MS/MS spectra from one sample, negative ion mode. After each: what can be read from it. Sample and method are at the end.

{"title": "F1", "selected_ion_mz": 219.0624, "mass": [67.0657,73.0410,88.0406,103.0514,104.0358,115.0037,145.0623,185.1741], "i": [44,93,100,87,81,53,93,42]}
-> [M-H]- of C7H12N2O6; probably H-ser-asp-oh, NC(CO)C(=O)NC(CC(=O)O)C(=O)O or a near isomer. Likely class: Carboxylic acids and derivatives. tR 12.9 min. Collision energy 77.
Structure candidates for C7H12N2O6 [M-H]-, most likely first: H-ser-asp-oh, NC(CO)C(=O)NC(CC(=O)O)C(=O)O 0.74; something else 0.26
Annotated peaks: 145.0623: C5H9N2O3- (loss of C2H2O3); 115.0037: C4H3O4- (loss of C3H8N2O2); 104.0358: C3H6NO3- (loss of C4H5NO3); 103.0514: C3H7N2O2- (loss of C4H4O4); 88.0406: C3H6NO2- (loss of C4H5NO4); 73.0410: C2H5N2O- (loss of C5H6O5)

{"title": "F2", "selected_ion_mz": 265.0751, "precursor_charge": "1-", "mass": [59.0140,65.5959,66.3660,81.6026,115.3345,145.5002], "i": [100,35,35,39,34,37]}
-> Composition C10H17O6S-; not identified further. A better scan would help confirm this. Some main peaks are unassigned, so the spectrum may be mixed. tR 12.9 min. Collision energy 77.

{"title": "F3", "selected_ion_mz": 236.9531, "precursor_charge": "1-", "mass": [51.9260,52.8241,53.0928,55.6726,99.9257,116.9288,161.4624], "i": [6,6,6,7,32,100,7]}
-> Reads as inorganic or metal-containing ion. A better scan would help confirm this. tR 12.9 min. Collision energy 77.

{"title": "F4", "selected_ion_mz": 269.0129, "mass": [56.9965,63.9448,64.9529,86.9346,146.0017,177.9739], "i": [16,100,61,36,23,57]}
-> Reads as inorganic or metal-containing ion. tR 12.8 min. Collision energy 77.

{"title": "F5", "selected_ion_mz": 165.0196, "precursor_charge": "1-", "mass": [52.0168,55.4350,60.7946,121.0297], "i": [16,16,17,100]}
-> Likely formula C8H6O4 ([M-H]-, ion C8H5O4-). A better scan would help confirm this. tR 12.9 min. Collision energy 77.
Annotated peaks: 121.0297: C7H5O2- (loss of CO2)

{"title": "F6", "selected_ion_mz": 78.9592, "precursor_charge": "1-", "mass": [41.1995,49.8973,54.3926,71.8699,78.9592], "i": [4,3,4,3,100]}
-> Ion formula probably CClO2-. A better scan would help confirm this. tR 12.9 min. Collision energy 77.

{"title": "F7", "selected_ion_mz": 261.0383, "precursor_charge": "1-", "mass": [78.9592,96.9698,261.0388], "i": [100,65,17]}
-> Likely Sorbitol-6-phosphate, O=P(O)(O)OCC(O)C(O)C(O)C(O)CO (C6H15O9P, [M-H]-). tR 12.9 min. Collision energy 77.
Structure candidates for C6H15O9P [M-H]-, most likely first: Sorbitol-6-phosphate, O=P(O)(O)OCC(O)C(O)C(O)C(O)CO 0.79; something else 0.21
Annotated peaks: 261.0388: precursor; 96.9698: H2O4P- dihydrogen phosphate; 78.9592: O3P- metaphosphate

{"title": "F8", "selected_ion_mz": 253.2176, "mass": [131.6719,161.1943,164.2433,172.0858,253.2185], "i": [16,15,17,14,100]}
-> Ion formula probably C16H29O2-. A better scan would help confirm this. tR 12.8 min. Collision energy 77.

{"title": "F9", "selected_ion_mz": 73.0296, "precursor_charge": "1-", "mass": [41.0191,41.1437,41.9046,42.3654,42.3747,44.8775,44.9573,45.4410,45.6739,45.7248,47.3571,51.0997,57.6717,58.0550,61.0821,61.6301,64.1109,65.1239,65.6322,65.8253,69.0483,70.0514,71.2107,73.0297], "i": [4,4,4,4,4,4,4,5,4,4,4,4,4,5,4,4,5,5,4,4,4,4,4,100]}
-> Composition C3H5O2-; not identified further. tR 12.9 min. Collision energy 77.

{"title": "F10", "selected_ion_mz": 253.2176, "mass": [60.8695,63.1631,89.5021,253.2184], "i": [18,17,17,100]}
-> Composition C16H29O2-; not identified further. A better scan would help confirm this. tR 12.9 min. Collision energy 77.

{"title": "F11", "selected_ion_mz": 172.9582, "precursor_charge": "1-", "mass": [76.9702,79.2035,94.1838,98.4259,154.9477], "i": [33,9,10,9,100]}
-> Composition C2H5O5S2-; not identified further. A better scan would help confirm this. tR 12.9 min. Collision energy 77.
Annotated peaks: 154.9477: C2H3O4S2- (loss of H2O); 76.9702: CHO2S- (loss of CH4O3S)

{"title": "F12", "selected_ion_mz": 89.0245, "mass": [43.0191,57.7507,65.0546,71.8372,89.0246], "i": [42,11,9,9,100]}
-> Composition C3H5O3-; not identified further. A better scan would help confirm this. tR 12.9 min. Collision energy 77.
Annotated peaks: 89.0246: precursor; 43.0191: C2H3O- (loss of CH2O2)

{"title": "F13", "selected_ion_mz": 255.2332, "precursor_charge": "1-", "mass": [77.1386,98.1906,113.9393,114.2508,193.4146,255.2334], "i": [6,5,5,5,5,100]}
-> Composition C16H31O2-; not identified further. A better scan would help confirm this. tR 12.9 min. Collision energy 77.

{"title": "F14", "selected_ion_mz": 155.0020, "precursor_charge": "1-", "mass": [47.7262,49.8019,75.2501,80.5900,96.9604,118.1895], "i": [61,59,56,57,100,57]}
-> Composition C3H7O5S-; not identified further. A better scan would help confirm this. tR 12.9 min. Collision energy 77.

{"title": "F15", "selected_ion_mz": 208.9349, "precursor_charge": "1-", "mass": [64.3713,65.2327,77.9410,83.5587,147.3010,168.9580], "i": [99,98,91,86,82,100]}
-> Ion formula probably C2H6ClO5S2-. Another ion of the same compound would help confirm this. Some main peaks are unassigned, so the spectrum may be mixed. tR 12.9 min. Collision energy 77.

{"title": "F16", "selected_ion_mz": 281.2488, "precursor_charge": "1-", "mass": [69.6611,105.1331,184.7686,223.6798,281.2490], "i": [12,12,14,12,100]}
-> Composition C18H33O2-; not identified further. A better scan would help confirm this. tR 12.9 min. Collision energy 77.

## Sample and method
Organism: Escherichia coli
Instrument: Thermo Orbitrap Exploris 240
Dose: 4x MIC
Time: 2 h
Material: bacterial cell pellet
Strain: clinical isolate
Study: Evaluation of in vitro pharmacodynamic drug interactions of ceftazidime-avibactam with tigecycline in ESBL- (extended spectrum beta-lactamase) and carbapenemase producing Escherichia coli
